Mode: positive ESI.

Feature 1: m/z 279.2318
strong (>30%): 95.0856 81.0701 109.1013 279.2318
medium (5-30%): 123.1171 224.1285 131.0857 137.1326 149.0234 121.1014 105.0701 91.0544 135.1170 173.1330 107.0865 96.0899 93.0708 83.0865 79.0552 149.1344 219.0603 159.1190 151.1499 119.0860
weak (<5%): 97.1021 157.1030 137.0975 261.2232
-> Likely the lipid FA 18:3 (C18H30O2, [M+H]+). RT 312 s.
Peaks: m/z 79.0552 C6H7+; m/z 81.0701 C6H9+; m/z 83.0865 C6H11+; m/z 91.0544 C7H7+; m/z 93.0708 C7H9+; m/z 95.0856 C7H11+; m/z 105.0701 C8H9+; m/z 107.0865 C8H11+; m/z 109.1013 C8H13+; m/z 119.0860 C9H11+; m/z 121.1014 C9H13+; m/z 123.1171 C9H15+; m/z 131.0857 C10H11+; m/z 135.1170 C10H15+; m/z 137.1326 C10H17+; m/z 279.2318 C18H31O2+ (precursor)

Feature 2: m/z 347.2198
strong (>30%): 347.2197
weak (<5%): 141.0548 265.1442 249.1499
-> Tentative composition C19H32NaO4+. This scan alone may not settle the call. RT 314 s.
Peaks: m/z 141.0548 C7H9O3+; m/z 249.1499 C15H21O3+ (C4H11NaO lost); m/z 347.2197 C19H32NaO4+ (precursor)

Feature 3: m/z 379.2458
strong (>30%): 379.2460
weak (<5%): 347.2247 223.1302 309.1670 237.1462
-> Likely formula C20H36O5 ([M+Na]+, ion C20H36NaO5+). This scan alone may not settle the call. RT 315 s.
Peaks: m/z 223.1302 C11H20NaO3+; m/z 237.1462 C12H22NaO3+; m/z 309.1670 C15H26NaO5+ (C5H10 lost); m/z 379.2460 C20H36NaO5+ (precursor)

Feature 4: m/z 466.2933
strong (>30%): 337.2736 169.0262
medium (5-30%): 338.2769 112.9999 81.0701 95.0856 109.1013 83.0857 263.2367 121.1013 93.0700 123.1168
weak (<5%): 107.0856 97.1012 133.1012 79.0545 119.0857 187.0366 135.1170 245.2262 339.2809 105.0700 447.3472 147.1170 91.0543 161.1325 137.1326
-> Tentatively CCCCCC=CCC=CCCCCCCCC(=O)OCC(O)COP(=O)(O)OC or a related isomer (C22H41O7P, [M+NH4]+). Class: Glycerophospholipids. RT 315 s.
Chance of each structure for C22H41O7P [M+NH4]+: CCCCCC=CCC=CCCCCCCCC(=O)OCC(O)COP(=O)(O)OC, p=0.52; CCCCCC=CCC=CCCCCCCCC(=O)OC(CO)COP(=O)(O)OC (in silico), p=0.04; something else, p=0.44
Peaks: m/z 81.0701 C6H9+; m/z 83.0857 C6H11+; m/z 93.0700 C7H9+; m/z 95.0856 C7H11+; m/z 97.1012 C7H13+; m/z 107.0856 C8H11+; m/z 109.1013 C8H13+; m/z 112.9999 CH6O4P+; m/z 121.1013 C9H13+; m/z 123.1168 C9H15+; m/z 169.0262 C4H10O5P+; m/z 263.2367 C18H31O+; m/z 337.2736 C21H37O3+

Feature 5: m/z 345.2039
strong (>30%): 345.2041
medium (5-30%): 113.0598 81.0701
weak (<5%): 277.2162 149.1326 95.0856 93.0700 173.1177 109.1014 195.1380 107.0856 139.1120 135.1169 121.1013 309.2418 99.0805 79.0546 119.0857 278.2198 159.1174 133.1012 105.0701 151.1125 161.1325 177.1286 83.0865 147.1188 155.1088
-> Tentative composition C19H30NaO4+. RT 319 s.
Peaks: m/z 79.0546 C6H7+; m/z 81.0701 C6H9+; m/z 83.0865 C6H11+; m/z 93.0700 C7H9+; m/z 95.0856 C7H11+; m/z 99.0805 C6H11O+; m/z 105.0701 C8H9+; m/z 107.0856 C8H11+; m/z 109.1014 C8H13+; m/z 113.0598 C6H9O2+; m/z 119.0857 C9H11+; m/z 121.1013 C9H13+; m/z 133.1012 C10H13+; m/z 135.1169 C10H15+; m/z 139.1120 C9H15O+; m/z 149.1326 C11H17+; m/z 151.1125 C10H15O+; m/z 159.1174 C12H15+; m/z 161.1325 C12H17+; m/z 173.1177 C9H17O3+; m/z 177.1286 C12H17O+; m/z 195.1380 C12H19O2+; m/z 277.2162 C18H29O2+ (CHNaO2 lost); m/z 345.2041 C19H30NaO4+ (precursor)

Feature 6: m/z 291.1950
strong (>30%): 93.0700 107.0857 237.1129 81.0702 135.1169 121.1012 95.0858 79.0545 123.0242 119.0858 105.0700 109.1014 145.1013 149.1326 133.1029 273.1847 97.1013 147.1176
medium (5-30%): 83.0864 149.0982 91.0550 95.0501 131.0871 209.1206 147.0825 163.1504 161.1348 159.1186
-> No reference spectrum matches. Formula: undetermined. Mass differences fit H2O to 273.1847. Low-mass fragments fit 149.1326 C11H17+, 147.1176 C11H15+, 145.1013 C11H13+, 135.1169 C10H15+, 121.1012 C9H13+, 119.0858 C9H11+, 109.1014 C8H13+, 107.0857 C8H11+, 105.0700 C8H9+, 97.1013 C7H13+, 95.0858 C7H11+, 95.0501 C6H7O+, 93.0700 C7H9+, 91.0550 C7H7+, 83.0864 C6H11+, 81.0702 C6H9+, 79.0545 C6H7+. Commonly read as 91.0550 (benzyl or tropylium), though other structures fit. RT 319 s.

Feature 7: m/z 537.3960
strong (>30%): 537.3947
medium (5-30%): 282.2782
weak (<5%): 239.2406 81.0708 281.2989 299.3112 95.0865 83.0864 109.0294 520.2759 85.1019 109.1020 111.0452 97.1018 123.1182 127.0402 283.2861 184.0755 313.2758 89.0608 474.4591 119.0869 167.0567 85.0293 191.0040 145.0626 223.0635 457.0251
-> Tentative composition C35H53O4+. This scan alone may not settle the call. RT 320 s.

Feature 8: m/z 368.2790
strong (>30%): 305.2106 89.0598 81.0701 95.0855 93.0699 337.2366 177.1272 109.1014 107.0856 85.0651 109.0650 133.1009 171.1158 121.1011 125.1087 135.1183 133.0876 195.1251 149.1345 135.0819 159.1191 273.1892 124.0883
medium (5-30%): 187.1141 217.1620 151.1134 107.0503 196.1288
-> Tentative composition C21H38NO4+. RT 321 s.
Peaks: m/z 81.0701 C6H9+; m/z 85.0651 C5H9O+; m/z 93.0699 C7H9+; m/z 95.0855 C7H11+; m/z 107.0503 C7H7O+; m/z 107.0856 C8H11+; m/z 109.0650 C7H9O+; m/z 109.1014 C8H13+; m/z 121.1011 C9H13+; m/z 133.1009 C10H13+; m/z 171.1158 C13H15+; m/z 177.1272 C12H17O+; m/z 195.1251 C11H17NO2+•; m/z 305.2106 C19H29O3+ (C2H9NO lost); m/z 337.2366 C20H33O4+ (CH5N lost)

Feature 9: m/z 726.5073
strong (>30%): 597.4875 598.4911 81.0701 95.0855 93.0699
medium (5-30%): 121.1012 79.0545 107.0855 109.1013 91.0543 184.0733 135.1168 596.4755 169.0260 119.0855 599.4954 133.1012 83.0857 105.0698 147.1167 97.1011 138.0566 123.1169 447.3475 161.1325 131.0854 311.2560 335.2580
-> Tentatively CCC=CCC=CCC=CCCCCCCCC(=O)OC(COC(=O)CCCCCCCC=CCC=CCCCCC)COP(=O)(O)OC or a related isomer (C40H69O8P, [M+NH4]+). Class: Glycerophospholipids. RT 322 s.
Chance of each structure for C40H69O8P [M+NH4]+: CCC=CCC=CCC=CCCCCCCCC(=O)OC(COC(=O)CCCCCCCC=CCC=CCCCCC)COP(=O)(O)OC, p=0.65; CCC=CCC=CCC=CCCCCCCCCCC(=O)OC(COC(=O)CCCCCCCC=CCC=CCCC)COP(=O)(O)OC, p=0.04; something else, p=0.31
Peaks: m/z 79.0545 C6H7+; m/z 81.0701 C6H9+; m/z 83.0857 C6H11+; m/z 91.0543 C7H7+; m/z 93.0699 C7H9+; m/z 95.0855 C7H11+; m/z 97.1011 C7H13+; m/z 105.0698 C8H9+; m/z 107.0855 C8H11+; m/z 109.1013 C8H13+; m/z 119.0855 C9H11+; m/z 121.1012 C9H13+; m/z 123.1169 C9H15+; m/z 131.0854 C10H11+; m/z 133.1012 C10H13+; m/z 135.1168 C10H15+; m/z 147.1167 C11H15+; m/z 161.1325 C12H17+; m/z 169.0260 C4H10O5P+; m/z 184.0733 C5H15NO4P+; m/z 311.2560 C19H35O3+; m/z 335.2580 C21H35O3+; m/z 447.3475 C28H47O4+

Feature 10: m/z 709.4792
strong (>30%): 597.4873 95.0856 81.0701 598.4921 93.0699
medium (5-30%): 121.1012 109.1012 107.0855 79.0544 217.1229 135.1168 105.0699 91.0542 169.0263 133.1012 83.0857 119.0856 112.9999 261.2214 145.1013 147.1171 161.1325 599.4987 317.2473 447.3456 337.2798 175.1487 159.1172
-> Ion formula C38H71NaO8P+; adduct and structure open. RT 323 s.
Peaks: m/z 79.0544 C6H7+; m/z 81.0701 C6H9+; m/z 83.0857 C6H11+; m/z 91.0542 C7H7+; m/z 93.0699 C7H9+; m/z 95.0856 C7H11+; m/z 105.0699 C8H9+; m/z 107.0855 C8H11+; m/z 109.1012 C8H13+; m/z 119.0856 C9H11+; m/z 121.1012 C9H13+; m/z 133.1012 C10H13+; m/z 135.1168 C10H15+; m/z 145.1013 C11H13+; m/z 147.1171 C11H15+; m/z 159.1172 C12H15+; m/z 161.1325 C12H17+; m/z 175.1487 C13H19+; m/z 217.1229 C14H17O2+; m/z 261.2214 C18H29O+; m/z 598.4921 C37H67NaO4+•; m/z 599.4987 C37H68NaO4+

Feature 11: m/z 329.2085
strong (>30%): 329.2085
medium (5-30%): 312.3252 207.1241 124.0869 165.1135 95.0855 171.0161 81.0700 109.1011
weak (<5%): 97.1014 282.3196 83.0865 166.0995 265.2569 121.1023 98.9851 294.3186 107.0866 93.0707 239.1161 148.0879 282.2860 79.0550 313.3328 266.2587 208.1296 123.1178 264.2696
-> Tentative composition C21H29O3+. This scan alone may not settle the call. RT 324 s.

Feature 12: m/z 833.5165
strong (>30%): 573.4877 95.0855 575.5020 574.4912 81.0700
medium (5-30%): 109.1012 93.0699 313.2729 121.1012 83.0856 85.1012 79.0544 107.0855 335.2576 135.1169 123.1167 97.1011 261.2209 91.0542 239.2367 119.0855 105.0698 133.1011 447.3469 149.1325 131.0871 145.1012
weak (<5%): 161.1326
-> Tentative composition C43H78O13P+. RT 325 s.
Peaks: m/z 79.0544 C6H7+; m/z 81.0700 C6H9+; m/z 83.0856 C6H11+; m/z 85.1012 C6H13+; m/z 91.0542 C7H7+; m/z 93.0699 C7H9+; m/z 95.0855 C7H11+; m/z 97.1011 C7H13+; m/z 105.0698 C8H9+; m/z 107.0855 C8H11+; m/z 109.1012 C8H13+; m/z 119.0855 C9H11+; m/z 121.1012 C9H13+; m/z 123.1167 C9H15+; m/z 133.1011 C10H13+; m/z 135.1169 C10H15+; m/z 145.1012 C11H13+; m/z 149.1325 C11H17+; m/z 161.1326 C12H17+; m/z 239.2367 C16H31O+; m/z 261.2209 C18H29O+; m/z 313.2729 C19H37O3+; m/z 335.2576 C21H35O3+; m/z 447.3469 C28H47O4+; m/z 573.4877 C37H65O4+; m/z 575.5020 C37H67O4+

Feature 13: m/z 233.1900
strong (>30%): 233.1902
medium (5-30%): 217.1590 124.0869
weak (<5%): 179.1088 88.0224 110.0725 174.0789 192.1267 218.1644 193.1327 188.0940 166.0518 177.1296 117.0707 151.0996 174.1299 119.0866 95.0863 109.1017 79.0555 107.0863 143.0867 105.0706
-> Tentative composition C16H25O+. RT 325 s.

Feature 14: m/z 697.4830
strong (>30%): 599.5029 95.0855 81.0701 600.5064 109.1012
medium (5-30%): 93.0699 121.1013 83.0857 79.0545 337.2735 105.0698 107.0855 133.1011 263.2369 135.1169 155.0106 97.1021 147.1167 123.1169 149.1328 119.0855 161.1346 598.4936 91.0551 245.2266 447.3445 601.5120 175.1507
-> Tentatively the lipid PA 36:4 (C39H69O8P, [M+H]+). RT 326 s.
Peaks: m/z 79.0545 C6H7+; m/z 81.0701 C6H9+; m/z 83.0857 C6H11+; m/z 91.0551 C7H7+; m/z 93.0699 C7H9+; m/z 95.0855 C7H11+; m/z 97.1021 C7H13+; m/z 105.0698 C8H9+; m/z 107.0855 C8H11+; m/z 109.1012 C8H13+; m/z 119.0855 C9H11+; m/z 121.1013 C9H13+; m/z 123.1169 C9H15+; m/z 133.1011 C10H13+; m/z 135.1169 C10H15+; m/z 147.1167 C11H15+; m/z 149.1328 C11H17+; m/z 155.0106 C3H8O5P+; m/z 245.2266 C18H29+; m/z 263.2369 C18H31O+; m/z 337.2735 C21H37O3+; m/z 447.3445 C28H47O4+; m/z 598.4936 C39H66O4+•; m/z 599.5029 C39H67O4+ (H3PO4 lost)

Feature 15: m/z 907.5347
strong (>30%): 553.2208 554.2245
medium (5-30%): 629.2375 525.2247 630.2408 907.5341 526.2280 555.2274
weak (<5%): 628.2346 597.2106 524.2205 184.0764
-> Tentative composition C55H72N4NaO6+. RT 326 s.
Chance of each structure for C55H72N4O6 [M+Na]+: Pheophytin-b, C=Cc1c(C)c2cc3nc(c4c5[nH]c(cc6nc(cc1[nH]2)C(C=O)=C6CC)c(C)c5C(=O)C4C(=O)OC)C(CCC(=O)OCC=C(C)CCCC(C)CCCC(C)CCCC(C)C)C3C, p=0.13; something else, p=0.87
Peaks: m/z 630.2408 C35H35N4NaO6+•; m/z 907.5341 C55H72N4NaO6+ (precursor)

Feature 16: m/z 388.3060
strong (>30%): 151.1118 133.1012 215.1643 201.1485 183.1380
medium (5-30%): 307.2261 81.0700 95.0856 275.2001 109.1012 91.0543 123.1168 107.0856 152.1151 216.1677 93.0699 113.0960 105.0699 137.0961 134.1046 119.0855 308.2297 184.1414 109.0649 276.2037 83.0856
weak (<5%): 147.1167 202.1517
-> Likely formula C21H38O5 ([M+NH4]+, ion C21H42NO5+). RT 329 s.
Peaks: m/z 81.0700 C6H9+; m/z 83.0856 C6H11+; m/z 91.0543 C7H7+; m/z 93.0699 C7H9+; m/z 95.0856 C7H11+; m/z 105.0699 C8H9+; m/z 107.0856 C8H11+; m/z 109.0649 C7H9O+; m/z 109.1012 C8H13+; m/z 113.0960 C7H13O+; m/z 119.0855 C9H11+; m/z 123.1168 C9H15+; m/z 133.1012 C10H13+; m/z 137.0961 C9H13O+; m/z 147.1167 C11H15+; m/z 151.1118 C10H15O+; m/z 183.1380 C11H19O2+; m/z 201.1485 C11H21O3+; m/z 215.1643 C12H23O3+; m/z 275.2001 C18H27O2+; m/z 307.2261 C19H31O3+ (C2H11NO2 lost)

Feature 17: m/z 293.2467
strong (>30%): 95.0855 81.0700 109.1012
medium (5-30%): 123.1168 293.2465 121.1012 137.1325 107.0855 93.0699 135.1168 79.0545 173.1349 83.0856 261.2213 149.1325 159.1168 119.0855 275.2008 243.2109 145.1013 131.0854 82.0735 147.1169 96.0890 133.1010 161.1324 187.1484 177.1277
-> Tentatively the lipid FA 18:3 methyl ester (C19H32O2, [M+H]+). RT 330 s.
Peaks: m/z 79.0545 C6H7+; m/z 81.0700 C6H9+; m/z 83.0856 C6H11+; m/z 93.0699 C7H9+; m/z 95.0855 C7H11+; m/z 107.0855 C8H11+; m/z 109.1012 C8H13+; m/z 119.0855 C9H11+; m/z 121.1012 C9H13+; m/z 123.1168 C9H15+; m/z 131.0854 C10H11+; m/z 133.1010 C10H13+; m/z 135.1168 C10H15+; m/z 137.1325 C10H17+; m/z 145.1013 C11H13+; m/z 147.1169 C11H15+; m/z 149.1325 C11H17+; m/z 159.1168 C12H15+; m/z 161.1324 C12H17+; m/z 177.1277 C12H17O+; m/z 243.2109 C18H27+ (CH6O2 lost); m/z 261.2213 C18H29O+ (CH4O lost); m/z 293.2465 C19H33O2+ (precursor)

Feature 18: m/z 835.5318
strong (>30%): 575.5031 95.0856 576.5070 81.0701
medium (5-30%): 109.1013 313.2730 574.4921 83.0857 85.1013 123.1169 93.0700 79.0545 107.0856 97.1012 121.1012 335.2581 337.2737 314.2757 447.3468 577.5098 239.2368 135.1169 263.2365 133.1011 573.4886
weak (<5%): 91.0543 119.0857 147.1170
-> Likely formula C43H79O13P ([M+H]+, ion C43H80O13P+). RT 331 s.
Peaks: m/z 79.0545 C6H7+; m/z 81.0701 C6H9+; m/z 83.0857 C6H11+; m/z 85.1013 C6H13+; m/z 91.0543 C7H7+; m/z 93.0700 C7H9+; m/z 95.0856 C7H11+; m/z 97.1012 C7H13+; m/z 107.0856 C8H11+; m/z 109.1013 C8H13+; m/z 119.0857 C9H11+; m/z 121.1012 C9H13+; m/z 123.1169 C9H15+; m/z 133.1011 C10H13+; m/z 135.1169 C10H15+; m/z 147.1170 C11H15+; m/z 239.2368 C16H31O+; m/z 263.2365 C18H31O+; m/z 313.2730 C19H37O3+; m/z 335.2581 C21H35O3+; m/z 337.2737 C21H37O3+; m/z 447.3468 C28H47O4+; m/z 573.4886 C37H65O4+; m/z 575.5031 C37H67O4+

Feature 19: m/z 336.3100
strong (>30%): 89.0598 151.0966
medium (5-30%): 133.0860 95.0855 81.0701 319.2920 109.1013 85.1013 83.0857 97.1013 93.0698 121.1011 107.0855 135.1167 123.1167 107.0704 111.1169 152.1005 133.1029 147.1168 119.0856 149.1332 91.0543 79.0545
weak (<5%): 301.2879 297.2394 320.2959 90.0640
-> [M+NH4]+ of C18H38O4; probably Triethylene Glycol Monododecyl Ether, CCCCCCCCCCCCOCCOCCOCCO or a near isomer. RT 331 s.
Chance of each structure for C18H38O4 [M+NH4]+: Triethylene Glycol Monododecyl Ether, CCCCCCCCCCCCOCCOCCOCCO, p=0.78; 2-[2-[2-(3-methylundecoxy)ethoxy]ethoxy]ethanol, CCCCCCCCC(C)CCOCCOCCOCCO, p=0.03; something else, p=0.19
Peaks: m/z 79.0545 C6H7+; m/z 81.0701 C6H9+; m/z 83.0857 C6H11+; m/z 85.1013 C6H13+; m/z 91.0543 C7H7+; m/z 93.0698 C7H9+; m/z 95.0855 C7H11+; m/z 97.1013 C7H13+; m/z 107.0704 C4H11O3+; m/z 107.0855 C8H11+; m/z 109.1013 C8H13+; m/z 111.1169 C8H15+; m/z 119.0856 C9H11+; m/z 121.1011 C9H13+; m/z 123.1167 C9H15+; m/z 135.1167 C10H15+; m/z 147.1168 C11H15+; m/z 149.1332 C11H17+; m/z 151.0966 C6H15O4+

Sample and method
Sample origin: Zea mays
Mass spectrometer: Q-Exactive
Preparation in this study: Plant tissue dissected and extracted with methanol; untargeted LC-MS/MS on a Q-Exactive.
Material: corn plant tissue
Extract: methanol
Treatment: untreated control
Data set: Corn-Bacillus Interaction V
Accession: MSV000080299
